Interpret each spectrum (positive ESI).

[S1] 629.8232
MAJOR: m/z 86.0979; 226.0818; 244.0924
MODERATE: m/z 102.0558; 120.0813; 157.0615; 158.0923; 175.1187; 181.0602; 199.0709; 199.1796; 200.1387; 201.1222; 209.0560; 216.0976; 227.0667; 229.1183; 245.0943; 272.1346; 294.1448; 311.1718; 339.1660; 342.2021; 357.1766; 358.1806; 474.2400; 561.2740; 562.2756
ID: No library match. Formula: undetermined. By mass alone: 158.0923 C6H12N3O2+, 120.0813 C8H10N+. RT = 3.6 min

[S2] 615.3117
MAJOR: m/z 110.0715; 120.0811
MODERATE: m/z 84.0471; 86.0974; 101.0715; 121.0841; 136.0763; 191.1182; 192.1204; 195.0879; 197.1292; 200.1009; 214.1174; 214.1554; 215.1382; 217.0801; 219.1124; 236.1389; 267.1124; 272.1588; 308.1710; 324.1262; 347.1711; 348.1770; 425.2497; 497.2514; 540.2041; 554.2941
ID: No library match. Formula: undetermined. By mass alone: 120.0811 C8H10N+, 110.0715 C5H8N3+, 101.0715 C4H9N2O+. Often a marker: 120.0811 (phenylalanine immonium), 110.0715 (histidine immonium); isomers are possible. RT = 3.7 min

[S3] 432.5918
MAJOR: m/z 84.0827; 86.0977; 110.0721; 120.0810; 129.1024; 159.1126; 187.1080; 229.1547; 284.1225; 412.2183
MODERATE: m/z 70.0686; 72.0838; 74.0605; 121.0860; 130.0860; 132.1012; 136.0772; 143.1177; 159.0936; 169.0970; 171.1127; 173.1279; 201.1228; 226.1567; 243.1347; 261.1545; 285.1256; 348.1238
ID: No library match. Formula: undetermined. By mass alone: 159.1126 C7H15N2O2+, 129.1024 C6H13N2O+, 120.0810 C8H10N+. Often a marker: 120.0810 (phenylalanine immonium); isomers are possible. RT = 3.7 min

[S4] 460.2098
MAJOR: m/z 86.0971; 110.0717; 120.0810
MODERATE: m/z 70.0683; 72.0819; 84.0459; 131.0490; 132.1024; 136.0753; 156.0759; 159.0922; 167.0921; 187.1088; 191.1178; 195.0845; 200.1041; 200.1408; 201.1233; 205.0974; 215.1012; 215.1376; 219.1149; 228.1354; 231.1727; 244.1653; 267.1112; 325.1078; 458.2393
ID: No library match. Formula: undetermined. By mass alone: 131.0490 C9H7O+, 120.0810 C8H10N+, 110.0717 C5H8N3+. Often a marker: 120.0810 (phenylalanine immonium), 110.0717 (histidine immonium); isomers are possible. RT = 3.8 min

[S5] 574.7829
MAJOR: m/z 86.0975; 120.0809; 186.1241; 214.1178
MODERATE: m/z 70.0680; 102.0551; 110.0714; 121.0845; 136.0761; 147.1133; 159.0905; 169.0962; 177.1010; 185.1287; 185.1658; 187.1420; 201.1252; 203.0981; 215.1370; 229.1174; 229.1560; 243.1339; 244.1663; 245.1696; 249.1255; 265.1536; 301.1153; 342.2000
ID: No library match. Formula: undetermined. By mass alone: 136.0761 C8H10NO+, 120.0809 C8H10N+, 110.0714 C5H8N3+. Often a marker: 136.0761 (tyrosine immonium), 120.0809 (phenylalanine immonium), 110.0714 (histidine immonium); isomers are possible. RT = 3.9 min

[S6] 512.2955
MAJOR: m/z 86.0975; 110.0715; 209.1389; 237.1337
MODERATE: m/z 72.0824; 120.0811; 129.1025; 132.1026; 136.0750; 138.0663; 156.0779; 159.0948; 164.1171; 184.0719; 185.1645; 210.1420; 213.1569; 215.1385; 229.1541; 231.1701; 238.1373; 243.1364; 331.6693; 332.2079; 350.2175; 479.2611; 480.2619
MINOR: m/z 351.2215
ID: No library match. Formula: undetermined. By mass alone: 132.1026 C6H14NO2+, 120.0811 C8H10N+, 110.0715 C5H8N3+. Often a marker: 120.0811 (phenylalanine immonium), 110.0715 (histidine immonium); isomers are possible. RT = 3.9 min

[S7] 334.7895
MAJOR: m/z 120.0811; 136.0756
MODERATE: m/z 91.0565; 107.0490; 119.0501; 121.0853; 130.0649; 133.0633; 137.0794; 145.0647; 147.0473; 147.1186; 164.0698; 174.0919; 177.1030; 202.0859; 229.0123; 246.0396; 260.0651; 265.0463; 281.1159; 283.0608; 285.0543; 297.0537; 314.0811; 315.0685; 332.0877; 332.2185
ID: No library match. Formula: undetermined. By mass alone: 130.0649 C9H8N+, 120.0811 C8H10N+, 107.0490 C7H7O+. Often a marker: 120.0811 (phenylalanine immonium); isomers are possible. RT = 4.0 min

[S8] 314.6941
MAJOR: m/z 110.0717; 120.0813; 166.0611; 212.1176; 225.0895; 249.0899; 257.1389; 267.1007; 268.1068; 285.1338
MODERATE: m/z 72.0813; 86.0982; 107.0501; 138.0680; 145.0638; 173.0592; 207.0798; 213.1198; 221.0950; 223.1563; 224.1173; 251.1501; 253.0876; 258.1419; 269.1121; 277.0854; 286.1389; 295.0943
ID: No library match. Formula: undetermined. By mass alone: 110.0717 C5H8N3+, 72.0813 C4H10N+. Often a marker: 110.0717 (histidine immonium); isomers are possible. RT = 4.0 min

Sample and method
Organism: Mus musculus
Instrument: maXis
Preparation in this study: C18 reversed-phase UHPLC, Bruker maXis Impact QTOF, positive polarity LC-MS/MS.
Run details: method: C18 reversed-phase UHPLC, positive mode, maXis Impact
Data set: SEED - Role of type I and type II natural killer T (NKT) cells in NASH (Non-alcoholic steatohepatitis)
MassIVE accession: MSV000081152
